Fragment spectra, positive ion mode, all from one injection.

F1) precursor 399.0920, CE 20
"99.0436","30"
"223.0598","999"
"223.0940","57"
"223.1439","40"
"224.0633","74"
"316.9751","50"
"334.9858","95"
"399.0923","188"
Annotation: Ion C17H19O11+, likely [M+H]+ of C17H18O11; structure open.
Peak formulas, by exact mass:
  399.0923: C17H19O11+ (precursor)
  223.0598: C11H11O5+

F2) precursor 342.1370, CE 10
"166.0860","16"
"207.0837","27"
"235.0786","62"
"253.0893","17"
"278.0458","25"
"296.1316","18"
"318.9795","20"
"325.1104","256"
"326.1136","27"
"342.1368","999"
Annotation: Ion formula probably C16H24NO5S+. This scan alone may not settle the call.
Peak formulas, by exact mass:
  342.1368: C16H24NO5S+ (precursor)
  325.1104: C16H21O5S+ loss of NH3
  296.1316: C15H22NO3S+ loss of CH2O2
  253.0893: C13H17O3S+ loss of C3H7NO2
  235.0786: C13H15O2S+
  207.0837: C12H15OS+
  166.0860: C9H12NO2+

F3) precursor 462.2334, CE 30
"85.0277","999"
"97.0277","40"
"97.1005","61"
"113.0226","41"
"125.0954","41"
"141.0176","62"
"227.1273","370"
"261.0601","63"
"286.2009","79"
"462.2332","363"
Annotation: Ion formula C21H36NO10+; adduct and structure open. Class: Fatty Acyls. This scan alone may not settle the call.
Peak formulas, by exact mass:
  462.2332: C21H36NO10+ (precursor)
  286.2009: C15H28NO4+
  261.0601: C10H13O8+
  227.1273: C12H19O4+
  141.0176: C6H5O4+
  125.0954: C8H13O+
  113.0226: C5H5O3+
  97.1005: C7H13+
  85.0277: C4H5O2+

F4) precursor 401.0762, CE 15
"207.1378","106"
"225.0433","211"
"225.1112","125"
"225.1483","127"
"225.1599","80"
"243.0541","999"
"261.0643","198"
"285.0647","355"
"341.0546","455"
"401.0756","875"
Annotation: Neutral losses: C2H4O2 to 341.0546, C6H8O6 to 225.0433.

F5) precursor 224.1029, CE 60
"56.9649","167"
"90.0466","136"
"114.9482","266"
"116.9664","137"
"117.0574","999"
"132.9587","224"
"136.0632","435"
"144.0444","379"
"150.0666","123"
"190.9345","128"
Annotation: Ion C10H14N3O3+, likely [M+H]+ of C10H13N3O3; structure open. This scan alone may not settle the call.
Peak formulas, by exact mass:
  150.0666: C7H8N3O+ loss of C3H6O2
  144.0444: C9H6NO+ loss of CH8N2O2
  136.0632: C7H8N2O+•
  117.0574: C8H7N+•
  90.0466: C7H6+•

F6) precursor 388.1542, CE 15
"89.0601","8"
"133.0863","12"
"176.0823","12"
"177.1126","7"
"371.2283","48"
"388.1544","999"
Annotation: By mass alone: 133.0863 C6H13O3+, 89.0601 C4H9O2+.

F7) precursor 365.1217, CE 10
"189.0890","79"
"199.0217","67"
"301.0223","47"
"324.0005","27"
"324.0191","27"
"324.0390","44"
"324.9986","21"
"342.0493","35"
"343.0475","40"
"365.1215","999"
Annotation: Ion formula probably C16H22NaO8+. This scan alone may not settle the call.

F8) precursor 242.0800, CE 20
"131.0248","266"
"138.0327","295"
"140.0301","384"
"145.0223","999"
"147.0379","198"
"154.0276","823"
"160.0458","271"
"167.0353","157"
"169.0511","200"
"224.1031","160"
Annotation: By mass alone: 169.0511 C9H5N4+.

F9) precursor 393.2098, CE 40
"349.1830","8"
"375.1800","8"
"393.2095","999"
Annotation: Ion formula probably C16H34NaO9+. This ion alone may not settle the call.

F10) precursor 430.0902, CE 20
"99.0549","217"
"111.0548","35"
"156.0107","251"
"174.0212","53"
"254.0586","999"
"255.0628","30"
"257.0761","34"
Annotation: [M+H]+ of C16H19N3O9S, probably Cc1cc(N(C2OC(C(=O)O)C(O)C(O)C2O)S(=O)(=O)c2ccc(N)cc2)no1.
Ranked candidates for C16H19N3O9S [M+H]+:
  Cc1cc(N(C2OC(C(=O)O)C(O)C(O)C2O)S(=O)(=O)c2ccc(N)cc2)no1, p=71%
  Cc1cc(N(C(=O)C2OC(O)C(O)C(O)C2O)S(=O)(=O)c2ccc(N)cc2)no1, p=4%
  something else, p=25%
Peak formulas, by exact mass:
  254.0586: C15H10O4+•
  156.0107: C6H6NO2S+ (*S(=O)(=O)c1ccc(N)cc1)
  99.0549: C4H7N2O+

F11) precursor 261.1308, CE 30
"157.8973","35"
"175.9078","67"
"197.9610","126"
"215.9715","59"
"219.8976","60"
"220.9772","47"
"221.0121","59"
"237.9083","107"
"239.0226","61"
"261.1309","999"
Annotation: Unassigned.

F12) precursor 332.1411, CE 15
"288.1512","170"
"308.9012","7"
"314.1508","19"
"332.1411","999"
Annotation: Ion C17H19FN3O3+, likely [M+H]+ of C17H18FN3O3; structure open. Class: Quinolines and derivatives.
Peak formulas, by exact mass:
  332.1411: C17H19FN3O3+ (precursor)
  288.1512: C16H19FN3O+ loss of CO2

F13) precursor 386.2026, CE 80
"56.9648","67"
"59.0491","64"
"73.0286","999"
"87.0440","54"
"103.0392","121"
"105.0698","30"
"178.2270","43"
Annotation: Ion C15H32NO10+, likely [M+NH4]+ of C15H28O10; structure open.
Ranked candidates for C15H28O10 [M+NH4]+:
  O=COCCOCCOCCOCCOCCOCCOCC(=O)O (in silico), p=17%
  O=COC(=O)COCCOCCOCCOCCOCCOCCO (in silico), p=4%
  something else, p=79%
Peak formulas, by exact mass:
  103.0392: C4H7O3+
  87.0440: C4H7O2+
  73.0286: C3H5O2+
  59.0491: C3H7O+

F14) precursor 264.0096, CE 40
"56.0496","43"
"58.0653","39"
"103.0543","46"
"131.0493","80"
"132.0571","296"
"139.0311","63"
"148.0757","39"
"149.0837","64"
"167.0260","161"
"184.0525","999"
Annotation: Neutral losses: SO3 to 184.0525. Candidate ion formulas, none certain: C9H11ClNO4S+ (91% of fragment height); C10H11KNO3S+ (86% of fragment height).

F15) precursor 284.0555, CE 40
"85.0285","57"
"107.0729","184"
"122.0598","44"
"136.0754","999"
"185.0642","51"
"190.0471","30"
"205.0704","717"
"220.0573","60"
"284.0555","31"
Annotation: [M+H]+ of C10H12F3NO3S; best candidate, uncertain: Cc1c(OCC(F)(F)F)ccnc1CS(C)(=O)=O. Class: Pyridines and derivatives.
Ranked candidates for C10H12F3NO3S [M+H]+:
  Cc1c(OCC(F)(F)F)ccnc1CS(C)(=O)=O, p=56%
  Cc1c(OCC(F)(F)F)ccnc1CS(=O)CO, p=8%
  something else, p=36%
Peak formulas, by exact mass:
  284.0555: C10H13F3NO3S+ (precursor)
  205.0704: C9H10F3NO+•
  185.0642: C9H13O2S+ loss of CF3NO
  136.0754: C8H10NO+
  122.0598: C7H8NO+
  107.0729: C7H9N+•
  85.0285: C4H5O2+

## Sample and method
Organism listed for the study: Homo sapiens
Study: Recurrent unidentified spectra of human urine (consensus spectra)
